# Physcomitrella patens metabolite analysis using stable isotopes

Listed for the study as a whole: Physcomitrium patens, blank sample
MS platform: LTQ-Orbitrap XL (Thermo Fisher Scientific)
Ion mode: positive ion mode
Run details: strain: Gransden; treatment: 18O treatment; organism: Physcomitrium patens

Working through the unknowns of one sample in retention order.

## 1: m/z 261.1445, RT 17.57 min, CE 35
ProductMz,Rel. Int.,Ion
132.1031,1.000,C6H14NO2+
244.1927,0.312,
86.0598,0.249,C4H8NO+
198.1512,0.065,
243.1204,0.061,
133.1445,0.057,
245.1856,0.035,
C11H21N2O5+; most likely C11H20N2O5 as [M+H]+. No structure assigned. A better scan would help confirm this. (p = 0.89).
Structure candidates for C11H20N2O5 [M+H]+, most likely first: gamma-Glutamylleucine, CC(C)CC(NC(=O)CCC(N)C(=O)O)C(=O)O: 10%; other: 90%

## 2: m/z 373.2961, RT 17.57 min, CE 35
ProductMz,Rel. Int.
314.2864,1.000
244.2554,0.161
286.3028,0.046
Ion formula probably C22H37N4O+. A better scan would help confirm this.

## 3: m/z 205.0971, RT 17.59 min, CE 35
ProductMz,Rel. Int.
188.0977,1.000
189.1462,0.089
Composition C11H13N2O2+; not identified further. A better scan would help confirm this. Some main peaks are unassigned, so the spectrum may be mixed.

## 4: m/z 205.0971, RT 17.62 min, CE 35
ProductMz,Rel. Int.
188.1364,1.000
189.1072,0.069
Composition C11H13N2O2+; not identified further. A better scan would help confirm this. Some main peaks are unassigned, so the spectrum may be mixed.

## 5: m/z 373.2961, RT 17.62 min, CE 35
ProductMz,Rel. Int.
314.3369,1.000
Ion formula probably C22H37N4O+. A better scan would help confirm this. Some main peaks are unassigned, so the spectrum may be mixed.

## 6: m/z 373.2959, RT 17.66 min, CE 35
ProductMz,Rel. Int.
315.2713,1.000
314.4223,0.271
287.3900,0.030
Ion formula probably C22H37N4O+. A better scan would help confirm this.

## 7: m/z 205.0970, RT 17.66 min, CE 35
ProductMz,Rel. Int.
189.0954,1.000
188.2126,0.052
Composition C11H13N2O2+; not identified further. A better scan would help confirm this. Some main peaks are unassigned, so the spectrum may be mixed.

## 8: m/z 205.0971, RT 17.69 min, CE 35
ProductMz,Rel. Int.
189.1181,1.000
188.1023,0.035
Composition C11H13N2O2+; not identified further. A better scan would help confirm this. Some main peaks are unassigned, so the spectrum may be mixed.
